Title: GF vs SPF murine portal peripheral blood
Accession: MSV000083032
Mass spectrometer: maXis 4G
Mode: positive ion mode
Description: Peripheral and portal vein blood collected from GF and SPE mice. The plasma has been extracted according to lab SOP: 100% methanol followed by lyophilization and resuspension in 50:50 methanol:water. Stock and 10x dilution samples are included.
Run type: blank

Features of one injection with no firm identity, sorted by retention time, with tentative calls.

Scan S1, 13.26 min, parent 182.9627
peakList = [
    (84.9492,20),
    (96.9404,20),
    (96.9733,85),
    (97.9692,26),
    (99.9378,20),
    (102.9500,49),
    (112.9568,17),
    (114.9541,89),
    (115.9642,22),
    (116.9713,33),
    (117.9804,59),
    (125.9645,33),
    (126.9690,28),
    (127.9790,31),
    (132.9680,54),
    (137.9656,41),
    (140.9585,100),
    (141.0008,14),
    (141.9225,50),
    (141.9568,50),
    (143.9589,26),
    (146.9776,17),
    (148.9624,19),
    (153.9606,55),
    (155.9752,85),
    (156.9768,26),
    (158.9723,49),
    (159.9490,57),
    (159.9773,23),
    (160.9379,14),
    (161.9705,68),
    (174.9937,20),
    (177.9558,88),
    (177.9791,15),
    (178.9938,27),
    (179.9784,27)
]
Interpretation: Reads as inorganic or metal-containing ion. (p = 0.80)

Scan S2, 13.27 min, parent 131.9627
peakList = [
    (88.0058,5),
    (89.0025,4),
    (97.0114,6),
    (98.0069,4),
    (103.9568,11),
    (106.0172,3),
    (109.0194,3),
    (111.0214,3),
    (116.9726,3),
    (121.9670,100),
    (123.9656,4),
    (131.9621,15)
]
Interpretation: Reads as inorganic or metal-containing ion. (p = 0.80)

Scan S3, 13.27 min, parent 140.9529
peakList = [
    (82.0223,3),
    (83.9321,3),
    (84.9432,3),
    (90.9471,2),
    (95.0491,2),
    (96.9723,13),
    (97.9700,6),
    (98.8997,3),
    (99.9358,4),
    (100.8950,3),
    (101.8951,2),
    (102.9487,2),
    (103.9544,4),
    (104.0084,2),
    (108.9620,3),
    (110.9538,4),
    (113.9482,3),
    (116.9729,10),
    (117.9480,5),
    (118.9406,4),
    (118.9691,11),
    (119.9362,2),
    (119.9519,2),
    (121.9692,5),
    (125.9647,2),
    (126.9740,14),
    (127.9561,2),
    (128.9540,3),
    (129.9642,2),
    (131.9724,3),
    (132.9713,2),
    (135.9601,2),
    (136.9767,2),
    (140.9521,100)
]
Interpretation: Reads as inorganic or metal-containing ion. (p = 0.65)

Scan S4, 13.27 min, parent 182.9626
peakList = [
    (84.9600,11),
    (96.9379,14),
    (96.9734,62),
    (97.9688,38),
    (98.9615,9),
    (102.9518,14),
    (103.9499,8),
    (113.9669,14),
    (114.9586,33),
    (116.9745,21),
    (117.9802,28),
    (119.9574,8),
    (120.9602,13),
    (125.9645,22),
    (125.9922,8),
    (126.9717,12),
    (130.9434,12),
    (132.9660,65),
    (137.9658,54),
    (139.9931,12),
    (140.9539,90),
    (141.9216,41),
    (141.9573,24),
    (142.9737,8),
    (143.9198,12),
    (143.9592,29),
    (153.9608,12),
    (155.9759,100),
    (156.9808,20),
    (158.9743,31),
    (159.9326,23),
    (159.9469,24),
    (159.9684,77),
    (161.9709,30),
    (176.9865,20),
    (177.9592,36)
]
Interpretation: Reads as inorganic or metal-containing ion. A better scan would help confirm this. (p = 0.78)

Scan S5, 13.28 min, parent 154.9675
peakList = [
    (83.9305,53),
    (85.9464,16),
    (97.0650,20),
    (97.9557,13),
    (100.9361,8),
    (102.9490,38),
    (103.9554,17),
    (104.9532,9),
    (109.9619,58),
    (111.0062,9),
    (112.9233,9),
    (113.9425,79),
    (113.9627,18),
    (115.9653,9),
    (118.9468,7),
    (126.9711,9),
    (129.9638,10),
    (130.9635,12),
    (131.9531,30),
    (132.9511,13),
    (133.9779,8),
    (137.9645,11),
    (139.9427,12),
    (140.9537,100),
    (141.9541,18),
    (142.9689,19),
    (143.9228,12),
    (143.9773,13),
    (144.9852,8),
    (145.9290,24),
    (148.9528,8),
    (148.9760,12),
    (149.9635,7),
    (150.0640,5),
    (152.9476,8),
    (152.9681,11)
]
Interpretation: Reads as inorganic or metal-containing ion. (p = 0.65)

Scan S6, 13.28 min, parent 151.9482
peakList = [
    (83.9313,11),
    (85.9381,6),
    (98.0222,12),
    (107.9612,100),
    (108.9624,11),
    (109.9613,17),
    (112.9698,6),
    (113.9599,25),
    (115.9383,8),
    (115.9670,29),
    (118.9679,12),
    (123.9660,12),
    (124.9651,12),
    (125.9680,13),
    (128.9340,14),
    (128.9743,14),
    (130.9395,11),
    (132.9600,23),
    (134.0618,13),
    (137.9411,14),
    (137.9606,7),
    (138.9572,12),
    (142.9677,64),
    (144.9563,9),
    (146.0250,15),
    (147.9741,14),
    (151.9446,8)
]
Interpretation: Reads as inorganic or metal-containing ion. (p = 0.65)

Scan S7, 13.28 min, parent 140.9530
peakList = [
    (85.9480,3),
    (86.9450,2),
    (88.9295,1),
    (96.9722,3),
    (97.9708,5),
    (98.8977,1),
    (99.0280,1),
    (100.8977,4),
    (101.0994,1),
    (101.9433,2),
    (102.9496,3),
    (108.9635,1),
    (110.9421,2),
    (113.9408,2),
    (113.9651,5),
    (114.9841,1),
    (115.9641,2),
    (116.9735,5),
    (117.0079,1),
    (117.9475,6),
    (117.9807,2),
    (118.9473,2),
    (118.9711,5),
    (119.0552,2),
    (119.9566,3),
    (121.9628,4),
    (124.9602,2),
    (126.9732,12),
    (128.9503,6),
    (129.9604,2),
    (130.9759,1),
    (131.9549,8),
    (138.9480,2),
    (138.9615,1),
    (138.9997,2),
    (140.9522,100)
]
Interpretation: Reads as inorganic or metal-containing ion. (p = 0.65)

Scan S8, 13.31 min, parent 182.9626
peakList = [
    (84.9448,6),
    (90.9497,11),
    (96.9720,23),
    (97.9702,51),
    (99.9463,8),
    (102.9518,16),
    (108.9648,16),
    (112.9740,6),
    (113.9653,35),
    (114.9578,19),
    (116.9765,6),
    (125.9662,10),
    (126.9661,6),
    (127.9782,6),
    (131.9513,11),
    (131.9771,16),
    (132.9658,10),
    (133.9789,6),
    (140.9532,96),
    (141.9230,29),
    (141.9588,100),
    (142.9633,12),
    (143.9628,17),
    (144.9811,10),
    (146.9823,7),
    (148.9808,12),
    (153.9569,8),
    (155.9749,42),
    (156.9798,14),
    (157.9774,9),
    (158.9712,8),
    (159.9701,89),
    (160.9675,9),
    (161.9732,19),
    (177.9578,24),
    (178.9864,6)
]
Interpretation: Reads as inorganic or metal-containing ion. (p = 0.80)

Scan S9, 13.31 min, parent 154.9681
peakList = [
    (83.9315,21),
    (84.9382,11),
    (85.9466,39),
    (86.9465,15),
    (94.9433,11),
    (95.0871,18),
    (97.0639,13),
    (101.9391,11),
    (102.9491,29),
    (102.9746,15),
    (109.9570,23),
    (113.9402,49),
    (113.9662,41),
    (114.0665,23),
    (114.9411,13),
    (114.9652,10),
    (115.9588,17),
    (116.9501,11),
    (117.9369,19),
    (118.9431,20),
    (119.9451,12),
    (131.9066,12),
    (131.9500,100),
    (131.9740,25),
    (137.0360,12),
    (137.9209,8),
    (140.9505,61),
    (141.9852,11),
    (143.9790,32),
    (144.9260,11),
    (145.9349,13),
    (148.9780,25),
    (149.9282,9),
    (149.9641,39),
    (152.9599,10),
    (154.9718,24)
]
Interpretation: Reads as inorganic or metal-containing ion. (p = 0.65)

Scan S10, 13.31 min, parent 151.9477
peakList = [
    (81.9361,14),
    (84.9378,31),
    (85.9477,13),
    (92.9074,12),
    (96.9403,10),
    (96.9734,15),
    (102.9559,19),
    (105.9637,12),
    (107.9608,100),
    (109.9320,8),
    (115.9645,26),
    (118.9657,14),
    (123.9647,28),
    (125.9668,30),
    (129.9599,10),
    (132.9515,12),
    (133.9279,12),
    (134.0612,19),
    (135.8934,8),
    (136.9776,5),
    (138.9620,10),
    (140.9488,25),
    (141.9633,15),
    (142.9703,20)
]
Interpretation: Reads as inorganic or metal-containing ion. (p = 0.65)

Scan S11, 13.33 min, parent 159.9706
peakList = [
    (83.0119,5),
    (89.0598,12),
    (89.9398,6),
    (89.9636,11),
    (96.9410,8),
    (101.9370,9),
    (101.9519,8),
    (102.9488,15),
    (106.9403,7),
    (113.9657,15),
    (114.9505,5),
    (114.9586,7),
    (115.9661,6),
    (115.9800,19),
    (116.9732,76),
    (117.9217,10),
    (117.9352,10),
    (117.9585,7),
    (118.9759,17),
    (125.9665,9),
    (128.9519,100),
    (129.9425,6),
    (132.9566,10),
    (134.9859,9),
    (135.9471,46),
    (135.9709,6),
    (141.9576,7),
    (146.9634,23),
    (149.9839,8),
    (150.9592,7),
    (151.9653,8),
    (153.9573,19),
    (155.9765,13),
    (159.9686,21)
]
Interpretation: Reads as inorganic or metal-containing ion. (p = 0.65)

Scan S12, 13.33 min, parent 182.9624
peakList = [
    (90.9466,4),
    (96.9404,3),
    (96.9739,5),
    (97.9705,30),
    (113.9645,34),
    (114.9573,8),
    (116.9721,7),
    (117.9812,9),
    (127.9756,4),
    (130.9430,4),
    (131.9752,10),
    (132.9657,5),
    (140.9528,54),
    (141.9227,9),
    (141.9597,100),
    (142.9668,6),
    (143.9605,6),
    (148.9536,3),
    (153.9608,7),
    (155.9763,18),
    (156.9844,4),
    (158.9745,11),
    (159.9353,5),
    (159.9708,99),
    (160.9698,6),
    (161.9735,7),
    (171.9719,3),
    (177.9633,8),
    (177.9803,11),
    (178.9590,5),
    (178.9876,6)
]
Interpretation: Reads as inorganic or metal-containing ion. (p = 0.80)

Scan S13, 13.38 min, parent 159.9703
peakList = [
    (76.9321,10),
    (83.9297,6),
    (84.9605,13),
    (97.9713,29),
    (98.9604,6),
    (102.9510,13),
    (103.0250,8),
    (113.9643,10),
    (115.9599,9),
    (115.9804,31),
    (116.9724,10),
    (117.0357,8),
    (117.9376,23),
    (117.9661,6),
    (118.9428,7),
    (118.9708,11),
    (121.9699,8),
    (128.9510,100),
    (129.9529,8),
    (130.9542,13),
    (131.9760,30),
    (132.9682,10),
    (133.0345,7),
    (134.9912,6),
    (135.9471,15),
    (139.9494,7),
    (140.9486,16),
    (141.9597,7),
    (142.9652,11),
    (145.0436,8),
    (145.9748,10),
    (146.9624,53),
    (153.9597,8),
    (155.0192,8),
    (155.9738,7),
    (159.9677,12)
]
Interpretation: Reads as inorganic or metal-containing ion. (p = 0.80)

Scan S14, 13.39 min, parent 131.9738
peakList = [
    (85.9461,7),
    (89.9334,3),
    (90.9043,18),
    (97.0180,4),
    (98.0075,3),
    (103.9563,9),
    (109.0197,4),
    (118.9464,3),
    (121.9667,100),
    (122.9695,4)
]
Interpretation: Reads as inorganic or metal-containing ion. (p = 0.80)

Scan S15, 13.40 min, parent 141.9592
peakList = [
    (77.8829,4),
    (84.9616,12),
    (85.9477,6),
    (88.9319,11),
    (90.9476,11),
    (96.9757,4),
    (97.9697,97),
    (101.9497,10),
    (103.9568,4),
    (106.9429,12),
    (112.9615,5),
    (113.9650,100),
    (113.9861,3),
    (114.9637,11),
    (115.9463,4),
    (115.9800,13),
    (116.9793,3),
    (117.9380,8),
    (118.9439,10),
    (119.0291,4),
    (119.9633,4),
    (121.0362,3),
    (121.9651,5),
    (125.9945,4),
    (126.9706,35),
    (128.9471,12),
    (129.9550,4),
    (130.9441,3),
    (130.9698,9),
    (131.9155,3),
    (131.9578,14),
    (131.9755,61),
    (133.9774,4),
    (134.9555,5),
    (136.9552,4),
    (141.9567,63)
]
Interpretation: Reads as inorganic or metal-containing ion. (p = 0.80)

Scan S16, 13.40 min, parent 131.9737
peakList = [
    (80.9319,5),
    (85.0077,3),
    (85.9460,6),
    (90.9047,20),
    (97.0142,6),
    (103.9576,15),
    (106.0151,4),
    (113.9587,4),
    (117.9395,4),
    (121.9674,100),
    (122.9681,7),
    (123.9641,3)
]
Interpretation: Reads as inorganic or metal-containing ion. (p = 0.80)
